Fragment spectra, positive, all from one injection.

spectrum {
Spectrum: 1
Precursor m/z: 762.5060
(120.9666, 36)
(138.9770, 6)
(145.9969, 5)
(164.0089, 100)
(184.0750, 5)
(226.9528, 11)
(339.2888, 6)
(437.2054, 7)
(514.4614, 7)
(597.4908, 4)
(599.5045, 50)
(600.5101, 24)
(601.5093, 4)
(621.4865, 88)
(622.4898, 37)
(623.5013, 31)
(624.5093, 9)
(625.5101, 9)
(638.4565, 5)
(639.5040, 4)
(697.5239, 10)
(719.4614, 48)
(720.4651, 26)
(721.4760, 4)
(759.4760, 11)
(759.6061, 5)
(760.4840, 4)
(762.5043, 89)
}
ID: The ion is C41H74NNaO8P+. Observed at 790 s.

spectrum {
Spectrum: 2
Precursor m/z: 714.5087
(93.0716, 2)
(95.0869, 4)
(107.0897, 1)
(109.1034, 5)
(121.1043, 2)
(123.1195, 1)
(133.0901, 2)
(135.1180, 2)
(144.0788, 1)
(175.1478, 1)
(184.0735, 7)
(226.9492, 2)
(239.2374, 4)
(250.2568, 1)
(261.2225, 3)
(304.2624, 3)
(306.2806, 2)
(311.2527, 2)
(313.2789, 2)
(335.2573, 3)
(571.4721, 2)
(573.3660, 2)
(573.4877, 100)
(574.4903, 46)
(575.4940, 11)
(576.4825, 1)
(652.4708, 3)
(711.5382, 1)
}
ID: The ion is C39H73NO8P+. Observed at 791 s.

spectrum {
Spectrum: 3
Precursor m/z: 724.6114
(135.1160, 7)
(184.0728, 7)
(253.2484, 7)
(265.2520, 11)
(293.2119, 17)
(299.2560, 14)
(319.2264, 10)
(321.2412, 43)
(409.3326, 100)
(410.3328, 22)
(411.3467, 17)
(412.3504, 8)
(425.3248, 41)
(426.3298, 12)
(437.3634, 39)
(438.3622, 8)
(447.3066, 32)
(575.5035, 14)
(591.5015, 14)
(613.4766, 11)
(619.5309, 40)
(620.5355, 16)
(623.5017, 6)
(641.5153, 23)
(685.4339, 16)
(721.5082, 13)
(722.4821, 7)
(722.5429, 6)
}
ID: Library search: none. No confident formula. Observed at 734 s.

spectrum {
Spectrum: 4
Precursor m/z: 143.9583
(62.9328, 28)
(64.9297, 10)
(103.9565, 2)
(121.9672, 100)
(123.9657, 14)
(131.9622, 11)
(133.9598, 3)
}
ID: Likely inorganic or metal-containing ion. Observed at 752 s.

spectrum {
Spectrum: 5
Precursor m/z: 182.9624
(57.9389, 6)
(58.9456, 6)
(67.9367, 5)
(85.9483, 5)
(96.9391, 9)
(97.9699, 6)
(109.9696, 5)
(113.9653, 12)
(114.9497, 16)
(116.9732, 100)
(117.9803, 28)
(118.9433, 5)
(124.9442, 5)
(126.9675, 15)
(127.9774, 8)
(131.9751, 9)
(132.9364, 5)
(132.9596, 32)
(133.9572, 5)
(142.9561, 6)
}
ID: Likely inorganic or metal-containing ion. Observed at 792 s.

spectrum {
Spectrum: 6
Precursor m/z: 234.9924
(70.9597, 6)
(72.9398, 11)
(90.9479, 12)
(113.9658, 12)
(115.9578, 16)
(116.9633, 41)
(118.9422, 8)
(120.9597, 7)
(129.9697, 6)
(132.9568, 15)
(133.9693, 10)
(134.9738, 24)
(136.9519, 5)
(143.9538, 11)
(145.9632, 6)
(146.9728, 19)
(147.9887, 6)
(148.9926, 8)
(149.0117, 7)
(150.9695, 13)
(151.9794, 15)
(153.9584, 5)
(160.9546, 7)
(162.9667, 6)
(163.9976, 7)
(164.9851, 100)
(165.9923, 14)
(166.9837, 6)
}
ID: Likely inorganic or metal-containing ion. Observed at 820 s.

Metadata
Source given for the study: food metagenome
MS platform: maXis
This injection: extract: ethanol; material: Cream_heavy_fluid; method: C18 RP-UHPLC, positive mode, maXis Impact
Data set: GFOP - Food - Plate8 normalLQ
Repository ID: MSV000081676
